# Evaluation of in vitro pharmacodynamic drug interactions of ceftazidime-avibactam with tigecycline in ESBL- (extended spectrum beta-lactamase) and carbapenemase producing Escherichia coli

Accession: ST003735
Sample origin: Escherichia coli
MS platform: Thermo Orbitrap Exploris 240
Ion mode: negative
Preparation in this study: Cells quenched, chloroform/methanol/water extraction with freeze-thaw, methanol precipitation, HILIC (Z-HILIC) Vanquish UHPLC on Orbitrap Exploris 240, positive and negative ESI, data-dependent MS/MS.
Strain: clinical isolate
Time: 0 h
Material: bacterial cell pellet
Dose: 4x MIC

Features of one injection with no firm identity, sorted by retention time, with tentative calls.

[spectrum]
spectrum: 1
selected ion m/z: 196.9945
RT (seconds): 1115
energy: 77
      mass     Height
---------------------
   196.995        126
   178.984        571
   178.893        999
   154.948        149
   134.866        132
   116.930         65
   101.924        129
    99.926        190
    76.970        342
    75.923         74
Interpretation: Reads as inorganic or metal-containing ion. The spectrum may be mixed.

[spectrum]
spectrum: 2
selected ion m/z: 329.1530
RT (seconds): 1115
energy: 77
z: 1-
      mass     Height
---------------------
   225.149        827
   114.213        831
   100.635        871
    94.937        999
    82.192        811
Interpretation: Composition C17H26ClO4-; not identified further. This ion alone may not settle the call. Some main peaks are unassigned, so the spectrum may be mixed.

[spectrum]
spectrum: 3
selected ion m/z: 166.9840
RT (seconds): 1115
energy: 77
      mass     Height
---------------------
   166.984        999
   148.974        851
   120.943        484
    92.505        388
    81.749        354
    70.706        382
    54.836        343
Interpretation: Ion formula probably C4H7O3S2-. This scan alone may not settle the call.

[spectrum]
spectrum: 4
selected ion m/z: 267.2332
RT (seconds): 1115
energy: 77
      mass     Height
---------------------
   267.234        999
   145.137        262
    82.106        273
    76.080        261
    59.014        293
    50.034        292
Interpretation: Ion formula probably C17H31O2-.

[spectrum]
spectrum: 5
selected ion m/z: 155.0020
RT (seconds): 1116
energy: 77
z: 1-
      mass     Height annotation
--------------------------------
    76.970        999 CHO2S- (C2H6O3 lost)
    54.436        507
    53.266        390
Interpretation: Composition C3H7O5S-; not identified further. This scan alone may not settle the call.
Candidates for C3H8O5S [M-H]-, with the chance of each: 0.12 methyl 2,2-dihydroxyethanesulfonate, COS(=O)(=O)CC(O)O; 0.88 something else

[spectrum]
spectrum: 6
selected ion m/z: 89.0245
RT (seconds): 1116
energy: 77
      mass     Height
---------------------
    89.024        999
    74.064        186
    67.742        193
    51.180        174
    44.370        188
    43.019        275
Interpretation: Composition C3H5O3-; not identified further. This scan alone may not settle the call.

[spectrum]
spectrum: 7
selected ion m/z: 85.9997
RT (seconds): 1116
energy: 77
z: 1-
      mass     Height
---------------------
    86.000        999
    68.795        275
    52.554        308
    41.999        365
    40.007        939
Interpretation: Composition CN3O2-; not identified further.

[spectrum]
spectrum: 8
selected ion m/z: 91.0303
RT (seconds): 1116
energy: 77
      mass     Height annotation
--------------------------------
    91.030        999 precursor
    64.019        144 C4H2N- (HCN lost)
    57.833        106
    50.569        109
    50.004        289 C3N- (C2H3N lost)
    49.180        112
Interpretation: C5H3N2-; most likely C5H4N2 as [M-H]-. No structure assigned.
Candidates for C5H4N2 [M-H]-, with the chance of each: 0.11 Pyrrole-2-carbonitrile, N#Cc1ccc[nH]1; 0.07 1H-pyrrole-3-carbonitrile, N#Cc1cc[nH]c1; 0.03 pent-2-enedinitrile, N#CC=CCC#N; 0.79 something else

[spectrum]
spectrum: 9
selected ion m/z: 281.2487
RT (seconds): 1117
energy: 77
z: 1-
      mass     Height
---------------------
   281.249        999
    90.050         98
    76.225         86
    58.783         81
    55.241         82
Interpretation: Composition C18H33O2-; not identified further. This scan alone may not settle the call.

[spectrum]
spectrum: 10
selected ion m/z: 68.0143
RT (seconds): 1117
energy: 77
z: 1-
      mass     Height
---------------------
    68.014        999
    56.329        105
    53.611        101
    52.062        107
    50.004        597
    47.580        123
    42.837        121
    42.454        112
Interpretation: Composition C3H2NO-; not identified further. This scan alone may not settle the call.

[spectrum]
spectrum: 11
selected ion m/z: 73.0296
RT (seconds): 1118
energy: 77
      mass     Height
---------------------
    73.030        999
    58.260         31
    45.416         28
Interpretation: Composition C3H5O2-; not identified further. This scan alone may not settle the call.

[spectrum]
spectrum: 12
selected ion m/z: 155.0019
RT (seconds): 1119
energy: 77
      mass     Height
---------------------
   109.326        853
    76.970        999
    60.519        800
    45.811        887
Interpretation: Ion formula probably C3H7O5S-. This scan alone may not settle the call.

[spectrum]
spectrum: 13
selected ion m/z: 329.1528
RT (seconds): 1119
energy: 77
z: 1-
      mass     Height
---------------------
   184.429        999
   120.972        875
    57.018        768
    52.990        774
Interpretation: Ion formula probably C17H26ClO4-. This scan alone may not settle the call. Some main peaks are unassigned, so the spectrum may be mixed.

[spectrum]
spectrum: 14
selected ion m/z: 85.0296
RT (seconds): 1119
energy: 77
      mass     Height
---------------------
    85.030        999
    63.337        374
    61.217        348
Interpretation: Composition C4H5O2-; not identified further. This scan alone may not settle the call.

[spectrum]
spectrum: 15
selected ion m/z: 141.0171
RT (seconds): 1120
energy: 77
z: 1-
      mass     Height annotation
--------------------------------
   116.882         21
    97.530         20
    87.835         18
    73.321         21
    59.014        999 C2H3O2- (C2H3NaO2 lost)
    50.673         22
    41.756         22
Interpretation: Ion formula probably C4H6NaO4-. This ion alone may not settle the call.

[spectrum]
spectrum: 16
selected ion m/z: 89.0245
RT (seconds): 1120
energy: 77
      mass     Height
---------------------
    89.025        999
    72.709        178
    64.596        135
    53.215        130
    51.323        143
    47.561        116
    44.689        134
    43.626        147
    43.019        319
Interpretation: Composition C3H5O3-; not identified further. This scan alone may not settle the call.

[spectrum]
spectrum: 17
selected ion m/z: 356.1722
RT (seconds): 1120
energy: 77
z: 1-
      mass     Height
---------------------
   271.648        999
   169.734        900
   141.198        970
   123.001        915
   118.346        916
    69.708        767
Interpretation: Ion formula probably C17H26NO7-. This scan alone may not settle the call. Some main peaks are unassigned, so the spectrum may be mixed.

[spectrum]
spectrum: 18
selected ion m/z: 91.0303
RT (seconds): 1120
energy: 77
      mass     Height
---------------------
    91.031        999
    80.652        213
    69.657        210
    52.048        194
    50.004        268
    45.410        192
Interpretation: Composition C5H3N2-; not identified further. This scan alone may not settle the call.

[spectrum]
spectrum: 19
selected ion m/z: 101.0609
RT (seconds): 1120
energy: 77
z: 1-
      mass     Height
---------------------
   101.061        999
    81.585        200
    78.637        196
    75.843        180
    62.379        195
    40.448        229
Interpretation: Ion formula probably C5H9O2-. This scan alone may not settle the call.

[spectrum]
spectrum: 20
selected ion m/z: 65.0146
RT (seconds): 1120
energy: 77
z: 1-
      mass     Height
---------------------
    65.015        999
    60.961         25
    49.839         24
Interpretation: Composition C3HN2-; not identified further. This scan alone may not settle the call.

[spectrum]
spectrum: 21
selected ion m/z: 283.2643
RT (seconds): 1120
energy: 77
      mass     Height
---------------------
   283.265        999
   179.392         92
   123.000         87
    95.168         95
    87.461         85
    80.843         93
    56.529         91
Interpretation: Composition C18H35O2-; not identified further. This scan alone may not settle the call.

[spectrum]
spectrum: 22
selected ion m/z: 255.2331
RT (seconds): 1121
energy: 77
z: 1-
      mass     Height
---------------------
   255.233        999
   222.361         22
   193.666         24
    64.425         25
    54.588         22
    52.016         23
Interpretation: Composition C16H31O2-; not identified further. This scan alone may not settle the call.

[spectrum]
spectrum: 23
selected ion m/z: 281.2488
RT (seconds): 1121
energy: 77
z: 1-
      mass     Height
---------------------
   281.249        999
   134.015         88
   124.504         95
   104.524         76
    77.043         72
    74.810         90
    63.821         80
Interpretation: Composition C18H33O2-; not identified further. This scan alone may not settle the call.

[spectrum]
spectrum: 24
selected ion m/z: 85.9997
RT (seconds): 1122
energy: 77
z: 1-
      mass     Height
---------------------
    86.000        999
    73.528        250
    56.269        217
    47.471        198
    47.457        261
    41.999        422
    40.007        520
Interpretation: Composition CN3O2-; not identified further.

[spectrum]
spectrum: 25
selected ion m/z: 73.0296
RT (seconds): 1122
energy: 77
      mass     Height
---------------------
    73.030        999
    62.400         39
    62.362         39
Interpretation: Composition C3H5O2-; not identified further. This scan alone may not settle the call.

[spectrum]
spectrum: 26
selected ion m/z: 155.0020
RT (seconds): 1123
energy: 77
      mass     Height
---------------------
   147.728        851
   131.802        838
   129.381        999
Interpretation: Ion formula probably C3H7O5S-. This scan alone may not settle the call.

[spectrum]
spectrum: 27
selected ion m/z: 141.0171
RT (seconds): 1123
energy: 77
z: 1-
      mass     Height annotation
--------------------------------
   122.444         19
   106.768         21
    73.236         19
    72.495         19
    68.562         22
    65.568         19
    59.014        999 C2H3O2- (C2H3NaO2 lost)
    50.206         20
Interpretation: Ion formula probably C4H6NaO4-. This ion alone may not settle the call.

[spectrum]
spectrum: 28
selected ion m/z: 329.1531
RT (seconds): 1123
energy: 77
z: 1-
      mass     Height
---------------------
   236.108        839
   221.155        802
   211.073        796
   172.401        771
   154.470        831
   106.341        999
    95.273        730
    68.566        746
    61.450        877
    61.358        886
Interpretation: Ion formula probably C17H26ClO4-. This ion alone may not settle the call. Some main peaks are unassigned, so the spectrum may be mixed.

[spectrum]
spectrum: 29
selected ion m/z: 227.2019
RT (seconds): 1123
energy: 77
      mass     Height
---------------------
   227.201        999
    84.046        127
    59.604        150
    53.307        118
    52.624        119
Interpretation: Composition C14H27O2-; not identified further. This scan alone may not settle the call.
